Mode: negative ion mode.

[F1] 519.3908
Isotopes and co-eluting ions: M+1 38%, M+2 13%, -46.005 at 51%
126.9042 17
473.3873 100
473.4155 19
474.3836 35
Best ion formula, uncertain: C28H55O8-. A better scan would help confirm this. It comes off at 9.7 min.

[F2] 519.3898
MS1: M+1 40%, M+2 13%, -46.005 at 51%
137.0621 6
473.3854 100 C27H53O6- (loss of CH2O2)
474.3702 16
474.3902 25
475.3770 6
475.3992 7 C27H55O6- (loss of CO2)
The ion is C28H55O8-. A better scan would help confirm this. It comes off at 9.8 min.

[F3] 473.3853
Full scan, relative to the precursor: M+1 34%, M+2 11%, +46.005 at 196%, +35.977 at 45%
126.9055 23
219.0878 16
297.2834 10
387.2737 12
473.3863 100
Best ion formula, uncertain: C27H53O6-. It comes off at 9.8 min.

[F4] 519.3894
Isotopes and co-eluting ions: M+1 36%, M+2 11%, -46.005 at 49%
126.9072 9
197.1163 10
473.3842 100 C27H53O6- (loss of CH2O2)
474.3890 37
475.3808 18
Best ion formula, uncertain: C28H55O8-. A better scan would help confirm this. It comes off at 9.8 min.

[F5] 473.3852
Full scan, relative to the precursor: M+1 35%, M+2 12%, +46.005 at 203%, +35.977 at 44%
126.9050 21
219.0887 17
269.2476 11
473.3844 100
Best ion formula, uncertain: C27H53O6-. Another ion of the same compound would help confirm this. It comes off at 9.8 min.

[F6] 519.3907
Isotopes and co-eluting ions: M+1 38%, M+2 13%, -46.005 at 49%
112.9865 12
473.3857 100 C27H53O6- (loss of CH2O2)
474.3864 44
475.3900 23
The ion is C28H55O8-. A better scan would help confirm this. It comes off at 9.9 min.

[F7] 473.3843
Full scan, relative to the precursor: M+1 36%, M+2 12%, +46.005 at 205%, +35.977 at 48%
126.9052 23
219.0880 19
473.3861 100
Best ion formula, uncertain: C27H53O6-. Another ion of the same compound would help confirm this. It comes off at 9.9 min.

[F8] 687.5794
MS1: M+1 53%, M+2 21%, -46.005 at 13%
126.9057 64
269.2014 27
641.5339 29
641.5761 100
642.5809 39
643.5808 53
Likely inorganic or metal-containing ion. It comes off at 9.9 min.

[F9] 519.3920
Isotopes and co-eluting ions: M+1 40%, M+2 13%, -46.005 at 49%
126.9048 10
161.1007 6
473.3848 100 C27H53O6- (loss of CH2O2)
474.3896 24
475.3300 6
475.3896 6
Best ion formula, uncertain: C28H55O8-. A better scan would help confirm this. It comes off at 9.9 min.

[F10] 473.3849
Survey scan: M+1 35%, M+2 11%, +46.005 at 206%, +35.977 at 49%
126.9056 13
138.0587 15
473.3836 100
Best ion formula, uncertain: C27H53O6-. Another ion of the same compound would help confirm this. It comes off at 9.9 min.

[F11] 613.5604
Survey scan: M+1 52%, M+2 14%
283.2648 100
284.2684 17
Candidate ion formulas, none certain: C38H77O3S-, score 0.09. It comes off at 9.9 min.

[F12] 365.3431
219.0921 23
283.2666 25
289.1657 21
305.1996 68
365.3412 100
Best ion formula, uncertain: C24H45O2-. A better scan would help confirm this. The spectrum may be mixed. It comes off at 9.9 min.

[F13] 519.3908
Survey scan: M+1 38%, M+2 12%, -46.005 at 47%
219.0902 7
473.3860 100 C27H53O6- (loss of CH2O2)
473.4141 10
474.3886 38
475.3932 8
Best ion formula, uncertain: C28H55O8-. A better scan would help confirm this. It comes off at 10.0 min.

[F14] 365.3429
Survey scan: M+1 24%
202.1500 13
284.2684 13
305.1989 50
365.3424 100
The ion is C24H45O2-. It comes off at 10.0 min.

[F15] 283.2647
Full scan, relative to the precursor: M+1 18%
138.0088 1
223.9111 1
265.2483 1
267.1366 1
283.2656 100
The ion is C18H35O2-. It comes off at 10.0 min.

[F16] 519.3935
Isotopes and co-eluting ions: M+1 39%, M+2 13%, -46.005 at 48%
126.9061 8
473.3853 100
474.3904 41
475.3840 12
Best ion formula, uncertain: C34H51N2O2-. A better scan would help confirm this. It comes off at 10.0 min.

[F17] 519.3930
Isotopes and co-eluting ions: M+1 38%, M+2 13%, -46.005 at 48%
126.9052 11
219.0847 7
473.3864 100 C27H53O6- (loss of CH2O2)
474.3885 41
475.3641 6 C26H51O7- (loss of C2H4O)
475.3819 16
Best ion formula, uncertain: C28H55O8-. A better scan would help confirm this. It comes off at 10.0 min.

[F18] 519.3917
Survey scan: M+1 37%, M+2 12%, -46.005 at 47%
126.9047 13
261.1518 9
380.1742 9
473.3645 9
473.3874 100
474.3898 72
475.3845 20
The ion is C28H55O8-. A better scan would help confirm this. It comes off at 10.0 min.

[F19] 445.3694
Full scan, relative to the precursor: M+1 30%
112.9854 18
162.0686 97 C10H10O2-•
177.0927 100 C11H13O2-
283.2679 21
445.3688 46 C29H49O3- precursor
Likely Tocopherylquinone, CC1=C(C)C(=O)C(CCC(C)(O)CCCC(C)CCCC(C)CCCC(C)C)=C(C)C1=O or a close isomer (C29H50O3, [M-H]-). Likely class: Prenol lipids. It comes off at 10.1 min.
Ranked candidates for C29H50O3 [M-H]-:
- 0.71 Tocopherylquinone, CC1=C(C)C(=O)C(CCC(C)(O)CCCC(C)CCCC(C)CCCC(C)C)=C(C)C1=O
- 0.04 Cc1c(C)c2c(c(C)c1O)CCC(C)(CCCC(C)CCCC(C)CCCC(C)(C)O)O2
- 0.25 none of these

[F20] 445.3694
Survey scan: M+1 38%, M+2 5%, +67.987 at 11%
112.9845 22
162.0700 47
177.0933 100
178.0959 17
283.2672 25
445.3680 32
The ion is C29H49O3-. A better scan would help confirm this. It comes off at 10.1 min.

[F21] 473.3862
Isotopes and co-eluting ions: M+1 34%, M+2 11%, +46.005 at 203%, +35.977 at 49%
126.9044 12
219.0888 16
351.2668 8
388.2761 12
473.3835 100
Best ion formula, uncertain: C27H53O6-. Another ion of the same compound would help confirm this. It comes off at 10.1 min.

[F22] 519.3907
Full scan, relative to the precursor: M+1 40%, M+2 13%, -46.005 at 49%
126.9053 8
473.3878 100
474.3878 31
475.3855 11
The ion is C28H55O8-. A better scan would help confirm this. It comes off at 10.1 min.

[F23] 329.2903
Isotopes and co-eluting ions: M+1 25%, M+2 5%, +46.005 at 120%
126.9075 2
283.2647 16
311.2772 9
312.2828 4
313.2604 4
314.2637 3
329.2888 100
Best ion formula, uncertain: C20H41OS-. A better scan would help confirm this. It comes off at 10.2 min.

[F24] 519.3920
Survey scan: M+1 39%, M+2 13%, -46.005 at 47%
421.9059 6
422.3453 7
441.3295 7
473.3857 100 C27H53O6- (loss of CH2O2)
474.3893 54
475.3834 19
The ion is C28H55O8-. A better scan would help confirm this. It comes off at 10.2 min.

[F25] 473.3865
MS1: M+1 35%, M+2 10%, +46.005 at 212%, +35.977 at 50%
126.9063 19
387.2765 12 C21H39O6- (loss of C6H14)
457.3556 11 C26H49O6- (loss of CH4)
473.3856 100 C27H53O6- precursor
Best ion formula, uncertain: C27H53O6-. Another ion of the same compound would help confirm this. It comes off at 10.2 min.

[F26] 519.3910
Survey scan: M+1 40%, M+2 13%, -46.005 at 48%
219.0871 4
459.3271 5
473.3864 100 C27H53O6- (loss of CH2O2)
474.3888 29
475.3801 8
Best ion formula, uncertain: C28H55O8-. It comes off at 10.2 min.

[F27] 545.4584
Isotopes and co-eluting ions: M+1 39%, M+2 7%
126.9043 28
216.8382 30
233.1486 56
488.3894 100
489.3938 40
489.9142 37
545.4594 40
Best ion formula, uncertain: C35H61O4-. It comes off at 10.2 min.

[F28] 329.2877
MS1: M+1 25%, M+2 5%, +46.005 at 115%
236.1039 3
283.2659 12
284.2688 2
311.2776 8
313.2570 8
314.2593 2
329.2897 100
Best ion formula, uncertain: C20H41OS-. A better scan would help confirm this. It comes off at 10.2 min.

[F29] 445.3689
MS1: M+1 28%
126.9047 30
162.0685 75 C10H10O2-•
177.0615 18
177.0923 100 C11H13O2-
445.3692 34 C29H49O3- precursor
C29H49O3-; most likely C29H50O3 as [M-H]-. No structure assigned. Likely class: Prenol lipids. It comes off at 10.2 min.
Ranked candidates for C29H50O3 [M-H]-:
- 0.49 Tocopherylquinone, CC1=C(C)C(=O)C(CCC(C)(O)CCCC(C)CCCC(C)CCCC(C)C)=C(C)C1=O
- 0.09 CCCCCCCCCCCCCCCCC(C)(O)CCC1=C(C)C(=O)C(C)=C(C)C1=O
- 0.07 CC1=C(C)C2(O)OC(C)(CCCC(C)CCCC(C)CCCC(C)C)CCC2=C(C)C1=O
- 0.35 none of these

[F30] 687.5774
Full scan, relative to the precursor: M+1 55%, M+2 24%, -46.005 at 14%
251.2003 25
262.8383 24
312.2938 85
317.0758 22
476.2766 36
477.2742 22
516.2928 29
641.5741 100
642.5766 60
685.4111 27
Best ion formula, uncertain: C40H79O8-. A better scan would help confirm this. Some main peaks are unassigned, so the spectrum may be mixed. It comes off at 10.2 min.

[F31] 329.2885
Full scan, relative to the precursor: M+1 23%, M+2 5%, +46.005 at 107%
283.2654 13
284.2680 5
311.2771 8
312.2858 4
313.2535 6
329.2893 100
Best ion formula, uncertain: C20H41OS-. A better scan would help confirm this. It comes off at 10.2 min.

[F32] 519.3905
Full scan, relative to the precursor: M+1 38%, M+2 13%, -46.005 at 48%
126.9033 9
473.3861 100 C27H53O6- (loss of CH2O2)
474.3868 29
475.3800 11
The ion is C28H55O8-. A better scan would help confirm this. It comes off at 10.2 min.

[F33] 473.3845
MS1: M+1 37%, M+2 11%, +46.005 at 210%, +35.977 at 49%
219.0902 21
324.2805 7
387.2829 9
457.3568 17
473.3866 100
Best ion formula, uncertain: C27H53O6-. Another ion of the same compound would help confirm this. It comes off at 10.2 min.

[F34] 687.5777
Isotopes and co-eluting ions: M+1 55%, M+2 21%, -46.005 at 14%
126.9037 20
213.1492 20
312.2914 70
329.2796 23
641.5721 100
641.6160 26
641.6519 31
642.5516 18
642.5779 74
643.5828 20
Best ion formula, uncertain: C40H79O8-. A better scan would help confirm this. It comes off at 10.2 min.

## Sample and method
Sample origin: Asparagopsis taxiformis
MS platform: Bruker timsTOF
Study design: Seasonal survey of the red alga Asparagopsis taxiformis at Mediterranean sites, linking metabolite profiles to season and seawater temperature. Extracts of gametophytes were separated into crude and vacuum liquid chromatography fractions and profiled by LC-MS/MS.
Sample metadata: material: gametophyte thalli; time: Winter; sampling year: 2023; month: 2; chromatography: Reversed phase; Phenomenex Kinetex C18 (50 x 2.1mm,1.7um)
Dataset: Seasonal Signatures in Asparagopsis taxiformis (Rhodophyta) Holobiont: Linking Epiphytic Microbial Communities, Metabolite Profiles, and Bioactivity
